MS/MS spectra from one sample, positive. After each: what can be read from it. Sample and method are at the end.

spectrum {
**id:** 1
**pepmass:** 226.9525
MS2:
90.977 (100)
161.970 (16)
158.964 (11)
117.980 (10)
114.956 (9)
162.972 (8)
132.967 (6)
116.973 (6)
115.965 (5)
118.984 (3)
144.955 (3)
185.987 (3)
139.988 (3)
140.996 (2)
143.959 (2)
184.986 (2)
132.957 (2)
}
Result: Likely inorganic or metal-containing ion. Confidence 0.80. It comes off at 786 s.

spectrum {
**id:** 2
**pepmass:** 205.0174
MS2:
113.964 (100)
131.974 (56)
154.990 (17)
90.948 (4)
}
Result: Likely inorganic or metal-containing ion. Confidence 0.80. It comes off at 788 s.

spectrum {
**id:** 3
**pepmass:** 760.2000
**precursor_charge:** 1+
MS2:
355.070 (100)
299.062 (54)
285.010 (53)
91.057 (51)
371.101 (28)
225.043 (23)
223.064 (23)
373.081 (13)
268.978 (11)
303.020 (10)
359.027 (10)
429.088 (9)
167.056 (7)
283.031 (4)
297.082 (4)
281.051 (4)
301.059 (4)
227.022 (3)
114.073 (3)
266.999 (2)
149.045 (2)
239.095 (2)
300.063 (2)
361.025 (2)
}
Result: Likely siloxane background ion. Confidence 0.95. It comes off at 774 s.

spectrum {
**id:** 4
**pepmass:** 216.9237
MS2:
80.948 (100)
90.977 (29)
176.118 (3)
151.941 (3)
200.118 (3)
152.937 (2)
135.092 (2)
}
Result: Likely inorganic or metal-containing ion. Confidence 0.80. It comes off at 785 s.

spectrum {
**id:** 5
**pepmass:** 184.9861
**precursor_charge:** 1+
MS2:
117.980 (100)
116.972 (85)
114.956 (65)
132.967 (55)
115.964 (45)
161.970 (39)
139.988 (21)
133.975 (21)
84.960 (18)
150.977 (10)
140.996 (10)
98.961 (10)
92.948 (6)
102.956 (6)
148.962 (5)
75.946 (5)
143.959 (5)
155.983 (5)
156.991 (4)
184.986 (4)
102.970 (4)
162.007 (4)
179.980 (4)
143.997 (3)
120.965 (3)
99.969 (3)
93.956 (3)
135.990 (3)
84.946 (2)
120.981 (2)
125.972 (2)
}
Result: Likely inorganic or metal-containing ion. Confidence 0.80. It comes off at 787 s.

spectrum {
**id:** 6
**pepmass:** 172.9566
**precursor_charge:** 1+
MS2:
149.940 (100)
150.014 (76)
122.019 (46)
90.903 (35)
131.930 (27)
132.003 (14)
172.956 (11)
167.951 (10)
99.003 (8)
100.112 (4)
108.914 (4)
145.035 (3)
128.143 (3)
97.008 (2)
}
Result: Likely iron adduct ion: FeC4H6N2Cl+. Confidence 0.97. It comes off at 788 s.

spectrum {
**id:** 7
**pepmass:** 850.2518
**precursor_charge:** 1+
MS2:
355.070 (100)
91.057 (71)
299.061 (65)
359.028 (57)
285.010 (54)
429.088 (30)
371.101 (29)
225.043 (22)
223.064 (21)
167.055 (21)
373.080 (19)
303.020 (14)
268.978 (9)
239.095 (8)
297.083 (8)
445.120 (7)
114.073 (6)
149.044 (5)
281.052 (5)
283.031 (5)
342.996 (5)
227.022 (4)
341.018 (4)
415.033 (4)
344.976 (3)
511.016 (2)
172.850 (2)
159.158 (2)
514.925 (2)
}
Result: Likely siloxane background ion. Confidence 0.95. It comes off at 775 s.

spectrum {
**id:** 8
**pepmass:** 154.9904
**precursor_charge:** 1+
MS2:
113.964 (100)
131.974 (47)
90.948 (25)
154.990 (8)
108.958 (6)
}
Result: Likely inorganic or metal-containing ion. Confidence 0.80. It comes off at 788 s.

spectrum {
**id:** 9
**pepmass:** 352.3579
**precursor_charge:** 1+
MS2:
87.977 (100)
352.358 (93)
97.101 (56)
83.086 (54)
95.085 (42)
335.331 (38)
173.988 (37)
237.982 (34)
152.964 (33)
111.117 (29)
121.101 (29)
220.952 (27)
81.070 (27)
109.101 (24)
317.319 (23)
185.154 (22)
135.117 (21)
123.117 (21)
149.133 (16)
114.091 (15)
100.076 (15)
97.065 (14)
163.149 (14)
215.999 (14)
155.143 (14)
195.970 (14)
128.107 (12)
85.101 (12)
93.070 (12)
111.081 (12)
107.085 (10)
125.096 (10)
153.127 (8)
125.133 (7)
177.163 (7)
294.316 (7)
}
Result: Ion formula C23H46NO+; adduct and structure open. Confidence 0.96. It comes off at 782 s.
Peak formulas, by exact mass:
- 81.070 C6H9+
- 83.086 C6H11+
- 85.101 C6H13+
- 93.070 C7H9+
- 95.085 C7H11+
- 97.065 C6H9O+
- 97.101 C7H13+
- 100.076 C5H10NO+
- 107.085 C8H11+
- 109.101 C8H13+
- 111.081 C7H11O+
- 111.117 C8H15+
- 114.091 C6H12NO+
- 123.117 C9H15+
- 125.096 C8H13O+
- 125.133 C9H17+
- 128.107 C7H14NO+
- 135.117 C10H15+
- 149.133 C11H17+
- 153.127 C10H17O+ (loss of C13H29N)
- 155.143 C10H19O+ (loss of C13H27N)
- 163.149 C12H19+ (loss of C11H27NO)
- 177.163 C13H21+ (loss of C10H25NO)
- 294.316 C20H40N+ (loss of C3H6O)
- 317.319 C23H41+ (loss of H2O + NH3)
- 335.331 C23H43O+ (loss of NH3)
- 352.358 precursor

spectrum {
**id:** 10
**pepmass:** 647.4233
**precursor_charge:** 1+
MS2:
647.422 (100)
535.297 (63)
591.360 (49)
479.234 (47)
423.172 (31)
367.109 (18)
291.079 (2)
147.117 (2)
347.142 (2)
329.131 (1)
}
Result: Mass differences fit C4H8 to 591.360. Ranked ion formulas (unconfirmed): C41H60O4P+ (score 0.29, explains 98%); C31H59N4O10+ (score 0.14, explains 98%). It comes off at 776 s.

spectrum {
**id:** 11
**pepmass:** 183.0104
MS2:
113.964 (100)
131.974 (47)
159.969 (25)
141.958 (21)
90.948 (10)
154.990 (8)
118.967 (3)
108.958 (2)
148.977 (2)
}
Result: Likely inorganic or metal-containing ion. Confidence 0.80. It comes off at 787 s.

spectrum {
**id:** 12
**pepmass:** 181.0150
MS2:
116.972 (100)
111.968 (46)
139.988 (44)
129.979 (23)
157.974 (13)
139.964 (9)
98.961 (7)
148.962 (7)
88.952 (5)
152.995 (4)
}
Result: Likely inorganic or metal-containing ion. Confidence 0.80. It comes off at 787 s.

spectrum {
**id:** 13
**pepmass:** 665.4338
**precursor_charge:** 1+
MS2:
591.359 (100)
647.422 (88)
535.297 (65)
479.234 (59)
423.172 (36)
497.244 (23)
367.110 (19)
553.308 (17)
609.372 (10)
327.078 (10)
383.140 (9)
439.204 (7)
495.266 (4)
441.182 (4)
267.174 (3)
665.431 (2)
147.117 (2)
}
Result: Mass differences fit H2O to 647.422. Ranked ion formulas (unconfirmed): C41H62O5P+ (score 0.43, explains 97%); C31H61N4O11+ (score 0.41, explains 97%). It comes off at 779 s.

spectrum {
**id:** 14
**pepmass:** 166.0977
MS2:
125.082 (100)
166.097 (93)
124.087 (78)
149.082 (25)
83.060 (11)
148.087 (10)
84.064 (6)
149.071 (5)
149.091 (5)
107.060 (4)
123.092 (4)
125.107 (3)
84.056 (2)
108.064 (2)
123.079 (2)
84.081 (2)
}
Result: Ion C8H12N3O+, likely [M+H]+ of C8H11N3O; structure open. It comes off at 784 s.

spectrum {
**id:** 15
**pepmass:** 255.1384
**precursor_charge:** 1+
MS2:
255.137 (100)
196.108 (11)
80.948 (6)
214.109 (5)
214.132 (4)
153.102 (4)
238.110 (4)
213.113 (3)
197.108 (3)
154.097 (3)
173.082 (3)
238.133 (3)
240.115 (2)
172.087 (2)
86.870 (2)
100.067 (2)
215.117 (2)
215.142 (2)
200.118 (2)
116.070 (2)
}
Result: Unassigned. It comes off at 785 s.

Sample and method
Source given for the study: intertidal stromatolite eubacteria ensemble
MS platform: Q Exactive
Run details: method: C18 reverse phase, positive ESI, Q Exactive; site: S8; extract: methanol (100%); setting: stromatolite barrage pool; material: pool water (dissolved organic matter)
Project: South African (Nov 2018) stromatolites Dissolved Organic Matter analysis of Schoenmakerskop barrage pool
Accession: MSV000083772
